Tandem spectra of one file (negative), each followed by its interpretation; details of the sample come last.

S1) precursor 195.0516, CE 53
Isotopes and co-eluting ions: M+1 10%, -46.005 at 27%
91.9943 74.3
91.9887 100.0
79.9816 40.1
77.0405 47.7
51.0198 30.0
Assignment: Tentative composition C6H11O7-. A better scan would help confirm this. Some main peaks are unassigned, so the spectrum may be mixed. It comes off at 5.9 min.

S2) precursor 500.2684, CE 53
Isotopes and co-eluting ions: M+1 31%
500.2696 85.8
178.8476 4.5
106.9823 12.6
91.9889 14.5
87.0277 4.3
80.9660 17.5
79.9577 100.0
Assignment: [M-H]- of C25H43NO7S; probably CC(CC(=O)NCCS(=O)(=O)O)C1CCC2C3C(O)CC4CC(O)CCC4(C)C3CC(O)C12C or a near isomer. Class: Steroids and steroid derivatives. It comes off at 5.9 min.
Annotated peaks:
500.2696 = C25H42NO7S- (precursor)
87.0277 = C4H7S-
80.9660 = HO3S-
Chance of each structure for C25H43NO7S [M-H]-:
CC(CC(=O)NCCS(=O)(=O)O)C1CCC2C3C(O)CC4CC(O)CCC4(C)C3CC(O)C12C 0.16
CC(CC(=O)NCCS(=O)(=O)O)C1CCC2C3C(O)C(O)C4CC(O)CCC4(C)C3CCC12C (in silico) 0.04
CC12CCC(O)CC1CC(O)C1C2CC(O)C2(C)C(CCCC(=O)NCCS(=O)(=O)O)CCC12 0.03
none of these 0.77

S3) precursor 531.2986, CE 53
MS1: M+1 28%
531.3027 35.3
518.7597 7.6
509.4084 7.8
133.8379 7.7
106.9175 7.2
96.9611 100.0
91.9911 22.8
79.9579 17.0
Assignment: Ion C27H47O8S-, likely [M-H]- of C27H48O8S; structure open. It comes off at 5.9 min.
Annotated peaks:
531.3027 = C27H47O8S- (precursor)
96.9611 = HO4S-
Chance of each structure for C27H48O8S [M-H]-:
CC(C)C(O)CCC(C)C1CC(OS(=O)(=O)O)C2C3CC(O)C4(O)CC(O)CCC4(C)C3CCC12C 0.12
5b-Cyprinol sulfate, CC(CCCC(CO)COS(=O)(=O)O)C1CCC2C3C(O)CC4CC(O)CCC4(C)C3CC(O)C12C 0.08
CC(C)CCCC(C)C1C(OS(=O)(=O)O)C(O)C2C3CC(O)C4(O)CC(O)CCC4(C)C3CCC21C 0.05
CC(CCCC(CO)COS(=O)(=O)O)C1CCC2C3C(O)CC4CC(O)CCC4(C)C3C(O)CC12C 0.04
CC(C)C(CCC(C)C1CC(O)C2C3CC(O)C4(O)CC(O)CCC4(C)C3CCC12C)OS(=O)(=O)O 0.03
none of these 0.68

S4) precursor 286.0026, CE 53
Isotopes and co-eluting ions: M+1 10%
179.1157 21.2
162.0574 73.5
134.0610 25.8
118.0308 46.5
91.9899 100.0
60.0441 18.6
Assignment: Tentative composition C10H8NO7S-. A better scan would help confirm this. It comes off at 5.9 min.
Annotated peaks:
134.0610 = C8H8NO- (loss of C2O6S)
118.0308 = C7H4NO- (loss of C3H4O6S)
Chance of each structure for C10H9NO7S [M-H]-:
O=C(O)CC1C(=O)Nc2ccc(OS(=O)(=O)O)cc21 (in silico) 0.11
none of these 0.89

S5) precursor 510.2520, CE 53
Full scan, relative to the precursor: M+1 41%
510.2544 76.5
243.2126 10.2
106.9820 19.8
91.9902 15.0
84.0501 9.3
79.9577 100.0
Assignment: Tentative composition C26H40NO7S-. It comes off at 5.9 min.
Annotated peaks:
510.2544 = C26H40NO7S- (precursor)
243.2126 = C18H27-

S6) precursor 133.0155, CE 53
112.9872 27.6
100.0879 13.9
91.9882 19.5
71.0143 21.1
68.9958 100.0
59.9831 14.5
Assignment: Tentative composition C5HN4O-. A better scan would help confirm this. Some main peaks are unassigned, so the spectrum may be mixed. The spectrum may be mixed. It comes off at 6.0 min.

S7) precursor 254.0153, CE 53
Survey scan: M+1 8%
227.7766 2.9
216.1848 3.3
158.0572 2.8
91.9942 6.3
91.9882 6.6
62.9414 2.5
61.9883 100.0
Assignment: Tentative formulas, best first: C7H12NO5S2-, score 0.13. It comes off at 6.1 min.

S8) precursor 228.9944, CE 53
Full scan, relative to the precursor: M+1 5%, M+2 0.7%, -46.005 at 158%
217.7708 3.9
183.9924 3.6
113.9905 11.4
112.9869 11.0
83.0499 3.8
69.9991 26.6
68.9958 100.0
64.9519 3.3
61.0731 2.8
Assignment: The ion is C4H3F6O4-. A better scan would help confirm this. It comes off at 6.1 min.
Annotated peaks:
68.9958 = CF3- (loss of C3H3F3O4)

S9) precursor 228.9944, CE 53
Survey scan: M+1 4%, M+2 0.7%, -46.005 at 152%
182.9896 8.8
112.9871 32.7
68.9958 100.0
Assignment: The ion is C4H3F6O4-. Class: Organooxygen compounds. It comes off at 6.2 min.
Annotated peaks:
182.9896 = C3HF6O2- (loss of CH2O2)
68.9958 = CF3- (loss of C3H3F3O4)

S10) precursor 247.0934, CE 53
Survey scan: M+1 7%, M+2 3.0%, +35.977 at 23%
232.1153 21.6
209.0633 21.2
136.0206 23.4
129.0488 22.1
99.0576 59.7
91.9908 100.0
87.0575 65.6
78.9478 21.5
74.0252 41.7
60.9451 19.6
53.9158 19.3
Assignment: Ion C9H15N2O6-, likely [M-H]- of C9H16N2O6; structure open. It comes off at 6.2 min.

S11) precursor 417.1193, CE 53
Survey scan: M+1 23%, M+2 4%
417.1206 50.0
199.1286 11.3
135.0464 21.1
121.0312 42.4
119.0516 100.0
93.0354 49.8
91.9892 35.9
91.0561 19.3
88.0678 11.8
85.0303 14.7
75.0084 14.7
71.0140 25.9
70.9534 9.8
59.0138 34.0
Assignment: Tentative composition C21H21O9-. It comes off at 6.2 min.

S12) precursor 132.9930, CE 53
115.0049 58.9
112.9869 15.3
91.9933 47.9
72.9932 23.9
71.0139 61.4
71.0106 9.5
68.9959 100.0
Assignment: Small ions: 71.0139 C3H3O2-. The spectrum may be mixed. It comes off at 6.2 min.

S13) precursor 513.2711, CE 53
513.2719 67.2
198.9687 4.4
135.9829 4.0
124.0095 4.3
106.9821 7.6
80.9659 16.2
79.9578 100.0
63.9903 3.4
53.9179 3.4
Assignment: Ion C26H42NO7S-, likely [M-H]- of C26H43NO7S; structure open. What was isolated is the M+1 isotope of that ion. It comes off at 6.2 min.

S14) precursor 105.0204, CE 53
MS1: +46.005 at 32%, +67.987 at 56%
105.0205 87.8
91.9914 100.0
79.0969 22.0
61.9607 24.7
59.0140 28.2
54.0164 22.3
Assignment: Mass differences fit CH2O2 to 59.0140. Small ions: 59.0140 C2H3O2-. It comes off at 6.2 min.

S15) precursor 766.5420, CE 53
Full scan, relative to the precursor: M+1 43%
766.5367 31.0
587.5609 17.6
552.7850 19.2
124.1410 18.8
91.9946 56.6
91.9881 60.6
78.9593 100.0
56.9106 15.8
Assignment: Tentative composition C43H77NO8P-. A better scan would help confirm this. Some main peaks are unassigned, so the spectrum may be mixed. It comes off at 6.3 min.

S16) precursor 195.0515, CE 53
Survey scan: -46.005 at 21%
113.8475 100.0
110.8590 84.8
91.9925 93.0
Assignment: Tentative composition C6H11O7-. A better scan would help confirm this. Some main peaks are unassigned, so the spectrum may be mixed. It comes off at 6.3 min.

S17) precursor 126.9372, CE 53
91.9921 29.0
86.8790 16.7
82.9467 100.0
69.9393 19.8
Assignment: Likely inorganic or metal-containing ion. It comes off at 6.4 min.

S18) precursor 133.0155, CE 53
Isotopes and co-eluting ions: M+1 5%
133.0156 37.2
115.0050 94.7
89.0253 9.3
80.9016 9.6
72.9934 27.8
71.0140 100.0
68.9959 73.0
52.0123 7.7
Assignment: Tentative composition C5HN4O-. A better scan would help confirm this. It comes off at 6.4 min.

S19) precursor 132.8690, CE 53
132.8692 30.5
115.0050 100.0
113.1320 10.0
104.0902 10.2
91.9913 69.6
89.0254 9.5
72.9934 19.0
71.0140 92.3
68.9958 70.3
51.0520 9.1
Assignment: Unknown. The spectrum may be mixed. It comes off at 6.5 min.

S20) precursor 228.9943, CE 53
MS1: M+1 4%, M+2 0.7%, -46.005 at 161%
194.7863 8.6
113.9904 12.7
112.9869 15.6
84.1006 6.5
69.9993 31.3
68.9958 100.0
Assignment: The ion is C4H3F6O4-. A better scan would help confirm this. It comes off at 6.5 min.
Annotated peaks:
68.9958 = CF3- (loss of C3H3F3O4)

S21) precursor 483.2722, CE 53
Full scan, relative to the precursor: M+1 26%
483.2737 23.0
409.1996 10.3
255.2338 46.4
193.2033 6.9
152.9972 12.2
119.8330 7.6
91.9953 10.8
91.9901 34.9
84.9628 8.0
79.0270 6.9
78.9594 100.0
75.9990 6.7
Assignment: Tentatively the lipid LPG 16:0 (C22H45O9P, [M-H]-). It comes off at 6.5 min.
Annotated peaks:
483.2737 = C22H44O9P- (precursor)
409.1996 = C18H34O8P- (loss of C4H10O)
255.2338 = C16H31O2-
78.9594 = O3P-

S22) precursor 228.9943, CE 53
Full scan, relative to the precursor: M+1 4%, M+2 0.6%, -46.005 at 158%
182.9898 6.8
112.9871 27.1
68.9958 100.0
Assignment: Tentative composition C4H3F6O4-. It comes off at 6.6 min.
Annotated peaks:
68.9958 = CF3- (loss of C3H3F3O4)

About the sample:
Sample origin: Mus musculus
MS platform: Thermo Q Exactive Orbitrap
Time: 4 h after injection
Material: duodenum intestinal content
Dose: 3 µg per mouse
Treatment: intracerebroventricular leptin
Run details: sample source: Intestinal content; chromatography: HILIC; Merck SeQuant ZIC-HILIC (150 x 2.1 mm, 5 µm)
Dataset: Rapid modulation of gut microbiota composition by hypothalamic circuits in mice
